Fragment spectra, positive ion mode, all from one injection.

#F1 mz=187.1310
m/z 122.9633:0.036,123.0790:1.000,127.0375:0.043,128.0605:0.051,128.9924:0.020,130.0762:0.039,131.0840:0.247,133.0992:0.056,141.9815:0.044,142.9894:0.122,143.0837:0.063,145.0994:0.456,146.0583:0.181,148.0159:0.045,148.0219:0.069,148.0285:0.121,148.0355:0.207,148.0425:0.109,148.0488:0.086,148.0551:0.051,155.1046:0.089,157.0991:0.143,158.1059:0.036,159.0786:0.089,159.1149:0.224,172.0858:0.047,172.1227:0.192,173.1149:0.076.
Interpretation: Ion C10H19O3+, likely [M+H]+ of C10H18O3; structure open. Elutes at 603 s.

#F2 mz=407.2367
m/z 121.0997:0.010 [C9H13+],133.0996:0.008 [C10H13+],135.1151:0.007 [C10H15+],145.0995:0.006 [C11H13+],149.0941:0.005 [C10H13O+],161.1304:0.006 [C12H17+],171.1148:0.005 [C13H15+],191.1042:0.005 [C12H15O2+],255.1714:0.005 [C18H23O+],259.0595:0.007,267.1541:0.007 [C13H24NaO4+],269.1506:0.005 [C18H21O2+],279.0216:0.012,315.1913:0.009 [C20H27O3+],331.2202:0.031 [C19H32NaO3+],343.1861:0.006,347.2169:0.006 [C21H31O4+],357.2022:0.007,357.2385:0.006,375.1154:0.005,375.1367:0.005,375.2100:0.126 [C20H32NaO5+],375.2545:0.009,389.2282:0.006,389.2658:0.007,407.2360:1.000 [C21H36NaO6+ (precursor)].
Interpretation: Ion C21H36NaO6+, likely [M+Na]+ of C21H36O6; structure open. Elutes at 604 s.

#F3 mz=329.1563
m/z 121.0997:0.220 [C9H13+],123.0788:0.072 [C8H11O+],123.1154:0.114 [C9H15+],129.0167:1.000 [C5H5O4+],131.0840:0.070 [C10H11+],133.0997:0.131 [C10H13+],135.0787:0.085 [C9H11O+],135.1152:0.181 [C10H15+],137.0945:0.198 [C9H13O+],137.1307:0.056 [C10H17+],139.0010:0.364,147.1150:0.143 [C11H15+],149.0942:0.057 [C10H13O+],149.1309:0.107 [C11H17+],151.1099:0.126 [C10H15O+],157.0112:0.491 [C6H5O5+],159.1148:0.084 [C12H15+],161.1305:0.067 [C12H17+],163.1460:0.064 [C12H19+],173.1305:0.075 [C13H17+],185.0784:0.401 [C9H13O4+],187.1092:0.127 [C13H15O+],189.0288:0.289,208.8805:0.068,226.8909:0.054,229.1923:0.062,243.2083:0.070,247.2028:0.054,261.2186:0.089,264.8698:0.079,265.2132:0.393,269.1505:0.055,269.1865:0.193,279.2289:0.228,293.2439:0.071,297.1818:0.228.
Interpretation: Tentative composition C16H25O7+. Elutes at 614 s.

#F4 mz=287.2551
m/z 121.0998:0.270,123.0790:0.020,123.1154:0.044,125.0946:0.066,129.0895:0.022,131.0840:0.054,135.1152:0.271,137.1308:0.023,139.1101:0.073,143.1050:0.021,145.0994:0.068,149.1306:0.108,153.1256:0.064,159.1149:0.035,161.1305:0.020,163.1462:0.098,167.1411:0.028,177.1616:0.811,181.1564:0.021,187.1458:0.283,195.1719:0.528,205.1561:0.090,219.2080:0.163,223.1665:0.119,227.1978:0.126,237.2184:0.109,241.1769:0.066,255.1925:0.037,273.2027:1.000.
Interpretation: Ion C17H35O3+, likely [M+H]+ of C17H34O3; structure open. Much of the strong signal is not assigned to this ion. Elutes at 615 s.

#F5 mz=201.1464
m/z 123.0788:0.035,123.1152:0.051 [C9H15+],129.0530:0.078 [C6H9O3+],131.0839:0.092 [C10H11+],133.0994:0.055 [C10H13+],137.0945:1.000 [C9H13O+],145.0997:0.105,147.0633:0.030,151.0732:0.023,151.1097:0.026,157.0993:0.043,158.1066:0.020,159.0787:0.021,159.1147:0.077,160.0735:0.028,165.0889:0.026,169.1201:0.026,173.0939:0.052,173.1305:0.035,186.1020:0.040,201.1450:0.084 [C11H21O3+ (precursor)].
Interpretation: Ion C11H21O3+, likely [M+H]+ of C11H20O3; structure open. Elutes at 600 s.

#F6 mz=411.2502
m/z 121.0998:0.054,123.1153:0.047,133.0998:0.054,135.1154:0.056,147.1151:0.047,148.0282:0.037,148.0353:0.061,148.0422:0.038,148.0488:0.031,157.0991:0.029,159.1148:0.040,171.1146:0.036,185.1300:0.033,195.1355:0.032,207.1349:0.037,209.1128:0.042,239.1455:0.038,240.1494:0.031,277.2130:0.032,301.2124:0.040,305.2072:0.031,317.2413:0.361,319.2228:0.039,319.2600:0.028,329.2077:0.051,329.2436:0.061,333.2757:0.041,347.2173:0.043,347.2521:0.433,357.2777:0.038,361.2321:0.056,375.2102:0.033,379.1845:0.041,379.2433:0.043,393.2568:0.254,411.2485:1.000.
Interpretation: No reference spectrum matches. No formula scored well. Small ions: 171.1146 C13H15+, 159.1148 C12H15+, 157.0991 C12H13+, 147.1151 C11H15+, 135.1154 C10H15+, 133.0998 C10H13+, 123.1153 C9H15+, 121.0998 C9H13+. Elutes at 600 s.

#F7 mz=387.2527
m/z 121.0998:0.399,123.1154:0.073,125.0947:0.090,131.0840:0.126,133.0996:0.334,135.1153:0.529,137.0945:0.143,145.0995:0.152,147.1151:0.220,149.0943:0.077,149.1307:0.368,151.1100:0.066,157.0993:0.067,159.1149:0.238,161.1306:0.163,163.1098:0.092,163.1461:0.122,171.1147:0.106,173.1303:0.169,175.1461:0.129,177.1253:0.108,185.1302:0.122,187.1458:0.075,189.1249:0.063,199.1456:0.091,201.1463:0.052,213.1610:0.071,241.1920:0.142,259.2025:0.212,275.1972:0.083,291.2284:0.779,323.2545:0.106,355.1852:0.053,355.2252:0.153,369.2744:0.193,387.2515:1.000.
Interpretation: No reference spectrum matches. Candidate ion formulas, none certain: C21H39O4S+ (95% of fragment height). Neutral losses: CH4O to 355.2252. Small ions: 173.1303 C13H17+, 171.1147 C13H15+, 163.1461 C12H19+, 163.1098 C11H15O+, 161.1306 C12H17+, 159.1149 C12H15+, 157.0993 C12H13+, 151.1100 C10H15O+, 149.1307 C11H17+, 149.0943 C10H13O+, 147.1151 C11H15+, 145.0995 C11H13+, 137.0945 C9H13O+, 135.1153 C10H15+, 133.0996 C10H13+, 131.0840 C10H11+, 125.0947 C8H13O+, 123.1154 C9H15+, 121.0998 C9H13+. Elutes at 577 s.

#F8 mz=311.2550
m/z 121.0998:0.408 [C9H13+],123.1155:0.194 [C9H15+],125.0947:0.202 [C8H13O+],127.1102:0.128 [C8H15O+],131.0840:0.165 [C10H11+],133.0996:0.184 [C10H13+],135.0788:0.145 [C9H11O+],135.1152:0.472 [C10H15+],137.0945:0.188 [C9H13O+],145.0994:0.186 [C11H13+],147.1150:0.238 [C11H15+],149.0942:0.147 [C10H13O+],149.1306:0.165 [C11H17+],153.1255:0.236 [C10H17O+],155.1412:0.118 [C10H19O+],159.1148:0.162 [C12H15+],161.1308:0.106 [C12H17+],163.1098:0.130 [C11H15O+],163.1461:0.117 [C12H19+],173.1303:0.136,177.1252:0.104,195.1355:0.108 [C12H19O2+],201.1612:0.104,233.1871:0.151 [C16H25O+],233.2239:0.136 [C17H29+],243.2077:0.240 [C18H27+],251.1976:0.380 [C16H27O2+],261.1818:0.260,261.2180:0.464 [C18H29O+],270.2394:0.734,275.1970:0.155,279.1922:0.640,279.2287:1.000 [C18H31O2+],293.2070:0.151,297.2027:0.207,311.2543:0.171 [C19H35O3+ (precursor)].
Interpretation: Likely the lipid FA 18:2;O methyl ester (C19H34O3, [M+H]+). Elutes at 597 s.

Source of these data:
Listed for the study as a whole: Synechococcus, environmental samples
Instrument: Orbitrap Fusion
Study design: Interlaboratory comparison of LC-MS analysis of marine dissolved organic matter and algal extracts. Samples include an algal extract, a marine DOM sample and dilutions of the algal extract in the marine DOM matrix, measured in positive mode.
Preparation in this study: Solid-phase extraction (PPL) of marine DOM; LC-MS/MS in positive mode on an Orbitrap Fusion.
Method: positive mode MS2, Orbitrap Fusion
Material: algal extract diluted in marine DOM
Project: DOM Interlab-LCMS 2021 - lab20
Repository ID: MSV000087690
